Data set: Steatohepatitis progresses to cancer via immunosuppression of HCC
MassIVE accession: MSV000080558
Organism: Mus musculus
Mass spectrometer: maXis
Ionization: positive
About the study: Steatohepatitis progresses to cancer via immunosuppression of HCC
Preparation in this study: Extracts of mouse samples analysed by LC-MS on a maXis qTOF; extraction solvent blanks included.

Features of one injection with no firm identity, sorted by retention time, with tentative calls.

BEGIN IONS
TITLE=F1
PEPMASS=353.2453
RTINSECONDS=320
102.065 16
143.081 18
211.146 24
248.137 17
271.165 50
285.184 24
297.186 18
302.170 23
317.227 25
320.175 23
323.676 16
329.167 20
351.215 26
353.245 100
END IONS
Ion formula C24H33O2+; adduct and structure open. This scan alone may not settle the call. Some main peaks are unassigned, so the spectrum may be mixed.

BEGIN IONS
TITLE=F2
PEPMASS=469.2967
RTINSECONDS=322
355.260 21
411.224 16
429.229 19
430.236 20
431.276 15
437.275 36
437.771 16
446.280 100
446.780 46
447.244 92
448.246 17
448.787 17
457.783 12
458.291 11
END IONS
Ion formula probably C29H41O5+. Possibly formed in the source. Some main peaks are unassigned, so the spectrum may be mixed.

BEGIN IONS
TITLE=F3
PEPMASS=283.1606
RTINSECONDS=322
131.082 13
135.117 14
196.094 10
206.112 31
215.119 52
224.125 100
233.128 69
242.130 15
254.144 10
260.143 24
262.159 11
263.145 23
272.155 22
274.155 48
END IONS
Ion formula probably C12H24N2NaO4+. This scan alone may not settle the call. Some main peaks are unassigned, so the spectrum may be mixed.

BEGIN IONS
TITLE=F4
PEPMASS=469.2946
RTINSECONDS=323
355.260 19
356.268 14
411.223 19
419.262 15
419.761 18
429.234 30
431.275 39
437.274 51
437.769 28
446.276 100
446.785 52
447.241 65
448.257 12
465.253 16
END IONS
Ion formula probably C29H41O5+. Possibly formed in the source. Some main peaks are unassigned, so the spectrum may be mixed.

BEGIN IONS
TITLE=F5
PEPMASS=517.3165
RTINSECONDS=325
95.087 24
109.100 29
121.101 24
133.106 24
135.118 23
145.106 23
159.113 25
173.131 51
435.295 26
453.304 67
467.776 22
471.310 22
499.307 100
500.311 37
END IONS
Ion formula C30H45O7+; adduct and structure open. This scan alone may not settle the call.

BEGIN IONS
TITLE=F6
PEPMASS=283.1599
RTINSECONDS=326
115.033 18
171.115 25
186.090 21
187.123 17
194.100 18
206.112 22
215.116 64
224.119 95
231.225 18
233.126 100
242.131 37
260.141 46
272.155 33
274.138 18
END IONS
Ion formula probably C12H24N2NaO4+. This scan alone may not settle the call. Some main peaks are unassigned, so the spectrum may be mixed.

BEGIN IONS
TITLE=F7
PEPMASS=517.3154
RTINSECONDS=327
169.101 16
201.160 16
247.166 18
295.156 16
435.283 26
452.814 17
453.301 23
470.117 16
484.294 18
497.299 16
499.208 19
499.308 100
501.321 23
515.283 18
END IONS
Ion formula probably C30H45O7+. Some main peaks are unassigned, so the spectrum may be mixed.

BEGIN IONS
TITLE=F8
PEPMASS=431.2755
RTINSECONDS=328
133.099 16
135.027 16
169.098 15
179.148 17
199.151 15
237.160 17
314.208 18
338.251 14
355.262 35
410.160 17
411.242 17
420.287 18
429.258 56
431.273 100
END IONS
Ion formula C24H40NaO5+; adduct and structure open. This scan alone may not settle the call.

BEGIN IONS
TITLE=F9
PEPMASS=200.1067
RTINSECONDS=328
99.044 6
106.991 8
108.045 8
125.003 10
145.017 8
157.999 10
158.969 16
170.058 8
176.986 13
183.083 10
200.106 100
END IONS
Ion formula probably C13H14NO+. This scan alone may not settle the call.

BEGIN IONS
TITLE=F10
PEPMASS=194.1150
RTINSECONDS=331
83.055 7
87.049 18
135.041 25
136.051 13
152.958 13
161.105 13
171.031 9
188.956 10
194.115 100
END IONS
Ion formula probably C11H16NO2+. This scan alone may not settle the call.

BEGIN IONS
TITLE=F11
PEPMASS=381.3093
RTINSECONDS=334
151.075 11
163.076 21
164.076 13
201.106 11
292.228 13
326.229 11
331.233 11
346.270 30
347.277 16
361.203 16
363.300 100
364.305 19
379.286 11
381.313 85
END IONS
Ion formula probably C22H41N2O3+.
Peak assignments: m/z 151.075 C9H11O2+; m/z 163.076 C10H11O2+; m/z 292.228 C18H30NO2+ loss of C4H11NO; m/z 346.270 C22H36NO2+ loss of H2O + NH3; m/z 363.300 C22H39N2O2+ loss of H2O; m/z 381.313 C22H41N2O3+ (precursor)

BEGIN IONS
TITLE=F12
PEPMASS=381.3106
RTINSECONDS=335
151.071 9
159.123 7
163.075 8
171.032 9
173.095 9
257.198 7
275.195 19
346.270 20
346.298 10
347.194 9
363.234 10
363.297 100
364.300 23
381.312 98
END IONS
Ion formula probably C22H41N2O3+. This scan alone may not settle the call.
Peak assignments: m/z 163.075 C10H11O2+; m/z 173.095 C12H13O+; m/z 346.270 C22H36NO2+ loss of H2O + NH3; m/z 363.297 C22H39N2O2+ loss of H2O; m/z 381.312 C22H41N2O3+ (precursor)

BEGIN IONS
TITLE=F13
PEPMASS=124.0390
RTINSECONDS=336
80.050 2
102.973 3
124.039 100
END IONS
Ion formula C6H6NO2+; adduct and structure open. This scan alone may not settle the call.

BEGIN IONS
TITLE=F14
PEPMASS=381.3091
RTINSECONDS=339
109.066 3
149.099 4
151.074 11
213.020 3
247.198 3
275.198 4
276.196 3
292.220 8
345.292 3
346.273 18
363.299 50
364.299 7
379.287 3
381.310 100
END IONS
Ion formula probably C22H41N2O3+.
Peak assignments: m/z 151.074 C9H11O2+; m/z 247.198 C12H27N2O3+ loss of C10H14; m/z 345.292 C22H37N2O+ loss of 2 H2O; m/z 346.273 C22H36NO2+ loss of H2O + NH3; m/z 363.299 C22H39N2O2+ loss of H2O; m/z 381.310 C22H41N2O3+ (precursor)

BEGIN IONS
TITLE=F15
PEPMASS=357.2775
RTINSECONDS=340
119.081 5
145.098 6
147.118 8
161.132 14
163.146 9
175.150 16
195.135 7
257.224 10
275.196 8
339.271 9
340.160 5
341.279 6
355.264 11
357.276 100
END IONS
Ion formula probably C24H37O2+.

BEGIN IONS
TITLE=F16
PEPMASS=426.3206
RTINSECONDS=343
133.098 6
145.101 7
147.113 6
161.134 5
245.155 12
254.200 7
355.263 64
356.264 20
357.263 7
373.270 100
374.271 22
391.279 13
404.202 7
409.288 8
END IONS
C24H44NO5+; most likely C24H40O5 as [M+NH4]+. No structure assigned. Class: Steroids and steroid derivatives. This scan alone may not settle the call.
Peak assignments: m/z 145.101 C11H13+; m/z 355.263 C24H35O2+ loss of H9NO3; m/z 357.263 C20H37O5+ loss of C4H7N; m/z 373.270 C24H37O3+ loss of 2 H2O + NH3; m/z 391.279 C24H39O4+ loss of H2O + NH3
Chance of each structure for C24H40O5 [M+NH4]+: cholic acid, CC(CCC(=O)O)C1CCC2C3C(O)CC4CC(O)CCC4(C)C3CC(O)C12C: 0.09; 1,3,12-Trihydroxycholan-24-oic acid, CC(CCC(=O)O)C1CCC2C3CCC4CC(O)CC(O)C4(C)C3CC(O)C12C: 0.05; 1beta,3alpha,7alpha-Trihydroxy-5beta-cholan-24-oic Acid, CC(CCC(=O)O)C1CCC2C3C(O)CC4CC(O)CC(O)C4(C)C3CCC12C: 0.04; avicholic acid, CC(CCC(=O)O)C1C(O)CC2C3C(O)CC4CC(O)CCC4(C)C3CCC21C: 0.03; other: 0.79

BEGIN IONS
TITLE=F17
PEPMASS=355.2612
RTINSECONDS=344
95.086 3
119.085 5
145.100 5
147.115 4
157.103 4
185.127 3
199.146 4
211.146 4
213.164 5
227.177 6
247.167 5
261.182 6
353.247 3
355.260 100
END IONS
Ion formula probably C24H35O2+. Possibly formed in the source.
Peak assignments: m/z 95.086 C7H11+; m/z 119.085 C9H11+; m/z 145.100 C11H13+; m/z 147.115 C11H15+; m/z 199.146 C15H19+ loss of C9H16O2; m/z 211.146 C16H19+ loss of C8H16O2; m/z 213.164 C16H21+ loss of C8H14O2; m/z 227.177 C17H23+ loss of C7H12O2; m/z 247.167 C16H23O2+ loss of C8H12; m/z 261.182 C17H25O2+ loss of C7H10; m/z 355.260 C24H35O2+ (precursor)

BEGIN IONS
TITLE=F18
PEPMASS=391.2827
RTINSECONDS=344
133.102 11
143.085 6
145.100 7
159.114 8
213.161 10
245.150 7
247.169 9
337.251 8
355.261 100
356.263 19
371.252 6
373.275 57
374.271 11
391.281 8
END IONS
Tentatively cholic acid, CC(CCC(=O)O)C1CCC2C3C(O)CC4CC(O)CCC4(C)C3CC(O)C12C or a related isomer (C24H40O5, [M+H-H2O]+).
Peak assignments: m/z 133.102 C10H13+; m/z 143.085 C11H11+; m/z 145.100 C11H13+; m/z 213.161 C16H21+ loss of C8H18O4; m/z 247.169 C16H23O2+ loss of C8H16O2; m/z 337.251 C24H33O+ loss of 3 H2O; m/z 355.261 C24H35O2+ loss of 2 H2O; m/z 373.275 C24H37O3+ loss of H2O; m/z 391.281 C24H39O4+ (precursor)
Chance of each structure: 3beta-Hydroxy-11-oxo-5beta-cholan-24-oic Acid, CC(CCC(=O)O)C1CCC2C3CCC4CC(O)CCC4(C)C3C(=O)CC12C as [M+H]+: 0.06; cholic acid, CC(CCC(=O)O)C1CCC2C3C(O)CC4CC(O)CCC4(C)C3CC(O)C12C as [M+H-H2O]+: 0.04; 3a,7k-chenodeoxy-cholic-acid, CC(CCC(=O)O)C1CCC2C3C(=O)CC4CC(O)CCC4(C)C3CCC12C as [M+H]+: 0.04; other: 0.86

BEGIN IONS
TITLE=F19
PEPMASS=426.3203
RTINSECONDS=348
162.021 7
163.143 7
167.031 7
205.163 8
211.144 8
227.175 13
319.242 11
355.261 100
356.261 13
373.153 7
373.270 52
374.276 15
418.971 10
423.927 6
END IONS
Tentatively cholic acid, CC(CCC(=O)O)C1CCC2C3C(O)CC4CC(O)CCC4(C)C3CC(O)C12C or a related isomer (C24H40O5, [M+NH4]+). Class: Steroids and steroid derivatives.
Peak assignments: m/z 355.261 C24H35O2+ loss of H9NO3; m/z 373.270 C24H37O3+ loss of 2 H2O + NH3
Chance of each structure for C24H40O5 [M+NH4]+: cholic acid, CC(CCC(=O)O)C1CCC2C3C(O)CC4CC(O)CCC4(C)C3CC(O)C12C: 0.10; 1,3,12-Trihydroxycholan-24-oic acid, CC(CCC(=O)O)C1CCC2C3CCC4CC(O)CC(O)C4(C)C3CC(O)C12C: 0.07; avicholic acid, CC(CCC(=O)O)C1C(O)CC2C3C(O)CC4CC(O)CCC4(C)C3CCC21C: 0.04; 1beta,3alpha,7alpha-Trihydroxy-5beta-cholan-24-oic Acid, CC(CCC(=O)O)C1CCC2C3C(O)CC4CC(O)CC(O)C4(C)C3CCC12C: 0.04; other: 0.75

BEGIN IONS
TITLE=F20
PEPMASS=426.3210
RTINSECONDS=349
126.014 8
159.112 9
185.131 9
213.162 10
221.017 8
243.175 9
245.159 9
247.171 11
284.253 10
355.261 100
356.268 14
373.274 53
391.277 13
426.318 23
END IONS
Tentatively cholic acid, CC(CCC(=O)O)C1CCC2C3C(O)CC4CC(O)CCC4(C)C3CC(O)C12C or a related isomer (C24H40O5, [M+NH4]+). Class: Steroids and steroid derivatives.
Peak assignments: m/z 185.131 C14H17+; m/z 213.162 C16H21+; m/z 355.261 C24H35O2+ loss of H9NO3; m/z 373.274 C24H37O3+ loss of 2 H2O + NH3; m/z 426.318 C24H44NO5+ (precursor)
Chance of each structure for C24H40O5 [M+NH4]+: cholic acid, CC(CCC(=O)O)C1CCC2C3C(O)CC4CC(O)CCC4(C)C3CC(O)C12C: 0.10; 1beta,3alpha,7alpha-Trihydroxy-5beta-cholan-24-oic Acid, CC(CCC(=O)O)C1CCC2C3C(O)CC4CC(O)CC(O)C4(C)C3CCC12C: 0.08; 1,3,12-Trihydroxycholan-24-oic acid, CC(CCC(=O)O)C1CCC2C3CCC4CC(O)CC(O)C4(C)C3CC(O)C12C: 0.07; avicholic acid, CC(CCC(=O)O)C1C(O)CC2C3C(O)CC4CC(O)CCC4(C)C3CCC21C: 0.06; CC(CCC(=O)O)C1CCC2C3C(O)CC4CCC(O)CC4(C)C3CC(O)C12C: 0.03; other: 0.66

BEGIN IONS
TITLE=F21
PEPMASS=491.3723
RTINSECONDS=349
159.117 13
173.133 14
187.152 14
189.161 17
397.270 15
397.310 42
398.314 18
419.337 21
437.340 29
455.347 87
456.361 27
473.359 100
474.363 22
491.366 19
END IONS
C30H51O5+; most likely C30H50O5 as [M+H]+. No structure assigned.
Peak assignments: m/z 159.117 C12H15+; m/z 173.133 C13H17+; m/z 189.161 C14H21+; m/z 397.310 C27H41O2+ loss of C3H10O3; m/z 437.340 C30H45O2+ loss of 3 H2O; m/z 455.347 C30H47O3+ loss of 2 H2O; m/z 473.359 C30H49O4+ loss of H2O; m/z 491.366 C30H51O5+ (precursor)

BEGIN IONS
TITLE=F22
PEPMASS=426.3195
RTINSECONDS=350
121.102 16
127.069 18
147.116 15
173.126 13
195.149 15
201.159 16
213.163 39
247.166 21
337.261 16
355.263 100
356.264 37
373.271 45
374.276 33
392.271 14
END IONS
[M+NH4]+ of C24H40O5; probably cholic acid, CC(CCC(=O)O)C1CCC2C3C(O)CC4CC(O)CCC4(C)C3CC(O)C12C or a near isomer. Class: Steroids and steroid derivatives.
Peak assignments: m/z 121.102 C9H13+; m/z 147.116 C11H15+; m/z 213.163 C16H21+; m/z 355.263 C24H35O2+ loss of H9NO3; m/z 373.271 C24H37O3+ loss of 2 H2O + NH3
Chance of each structure for C24H40O5 [M+NH4]+: cholic acid, CC(CCC(=O)O)C1CCC2C3C(O)CC4CC(O)CCC4(C)C3CC(O)C12C: 0.10; CC(C(=O)O)C(C)C1CCC2C3C(O)CC4CC(O)CCC4(C)C3CC(O)C12C: 0.08; 1,3,12-Trihydroxycholan-24-oic acid, CC(CCC(=O)O)C1CCC2C3CCC4CC(O)CC(O)C4(C)C3CC(O)C12C: 0.06; 1beta,3alpha,7alpha-Trihydroxy-5beta-cholan-24-oic Acid, CC(CCC(=O)O)C1CCC2C3C(O)CC4CC(O)CC(O)C4(C)C3CCC12C: 0.05; other: 0.71

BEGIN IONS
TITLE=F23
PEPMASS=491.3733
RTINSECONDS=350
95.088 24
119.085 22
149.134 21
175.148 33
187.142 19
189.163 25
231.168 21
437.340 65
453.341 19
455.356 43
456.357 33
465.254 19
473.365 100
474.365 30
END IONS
Losses from the precursor: H2O to 473.365, 3 H2O to 437.340.

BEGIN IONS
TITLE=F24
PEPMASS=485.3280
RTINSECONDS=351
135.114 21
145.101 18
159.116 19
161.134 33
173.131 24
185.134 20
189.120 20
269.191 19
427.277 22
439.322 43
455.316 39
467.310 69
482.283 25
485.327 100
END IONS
Ion formula C30H45O5+; adduct and structure open. This scan alone may not settle the call.
Peak assignments: m/z 145.101 C11H13+; m/z 159.116 C12H15+; m/z 173.131 C13H17+; m/z 269.191 C19H25O+; m/z 439.322 C29H43O3+ loss of CH2O2; m/z 455.316 C29H43O4+ loss of CH2O; m/z 467.310 C30H43O4+ loss of H2O; m/z 485.327 C30H45O5+ (precursor)

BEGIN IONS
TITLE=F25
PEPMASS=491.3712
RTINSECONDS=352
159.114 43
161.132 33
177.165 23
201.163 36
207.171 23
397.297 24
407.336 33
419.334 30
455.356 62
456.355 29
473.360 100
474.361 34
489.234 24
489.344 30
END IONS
Ion formula C30H51O5+; adduct and structure open.

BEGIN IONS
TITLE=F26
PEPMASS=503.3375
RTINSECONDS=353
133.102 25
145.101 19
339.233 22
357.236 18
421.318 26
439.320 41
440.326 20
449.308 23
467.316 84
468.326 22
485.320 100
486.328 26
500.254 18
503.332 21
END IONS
Ion formula probably C30H47O6+.
Peak assignments: m/z 133.102 C10H13+; m/z 145.101 C11H13+; m/z 339.233 C23H31O2+ loss of C7H16O4; m/z 439.320 C29H43O3+ loss of CH2O2 + H2O; m/z 467.316 C30H43O4+ loss of 2 H2O; m/z 485.320 C30H45O5+ loss of H2O; m/z 503.332 C30H47O6+ (precursor)

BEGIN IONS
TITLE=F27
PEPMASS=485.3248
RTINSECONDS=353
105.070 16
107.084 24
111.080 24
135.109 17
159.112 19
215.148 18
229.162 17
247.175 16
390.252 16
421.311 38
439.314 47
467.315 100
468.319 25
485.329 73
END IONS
Ion formula C30H45O5+; adduct and structure open.

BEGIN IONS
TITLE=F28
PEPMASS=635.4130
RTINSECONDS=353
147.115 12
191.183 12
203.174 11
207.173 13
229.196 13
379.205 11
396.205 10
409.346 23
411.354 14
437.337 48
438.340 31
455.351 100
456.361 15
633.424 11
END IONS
Ion formula probably C36H59O9+.
Peak assignments: m/z 147.115 C11H15+; m/z 207.173 C14H23O+; m/z 229.196 C17H25+; m/z 409.346 C29H45O+; m/z 437.337 C30H45O2+ loss of C6H14O7; m/z 455.351 C30H47O3+ loss of C6H12O6
Chance of each structure for C36H58O9 [M+H]+: Hederoside B, CC1(C)CCC2(C(=O)O)CCC3(C)C(=CCC4C5(C)CCC(OC6OC(CO)C(O)C(O)C6O)C(C)(CO)C5CCC43C)C2C1: 0.07; hederagenin 28-O-glucopyranosyl ester, CC1(C)CCC2(C(=O)OC3OC(CO)C(O)C(O)C3O)CCC3(C)C(=CCC4C5(C)CCC(O)C(C)(CO)C5CCC43C)C2C1: 0.06; other: 0.87

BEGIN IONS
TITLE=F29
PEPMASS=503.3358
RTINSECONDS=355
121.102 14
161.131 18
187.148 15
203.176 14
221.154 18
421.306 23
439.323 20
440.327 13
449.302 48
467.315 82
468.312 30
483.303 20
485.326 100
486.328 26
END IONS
C30H47O6+; most likely C30H46O6 as [M+H]+. No structure assigned. Class: Prenol lipids.
Peak assignments: m/z 161.131 C12H17+; m/z 187.148 C14H19+; m/z 221.154 C14H21O2+; m/z 421.306 C29H41O2+ loss of CH6O4; m/z 439.323 C29H43O3+ loss of CH2O2 + H2O; m/z 449.302 C30H41O3+ loss of 3 H2O; m/z 467.315 C30H43O4+ loss of 2 H2O; m/z 485.326 C30H45O5+ loss of H2O
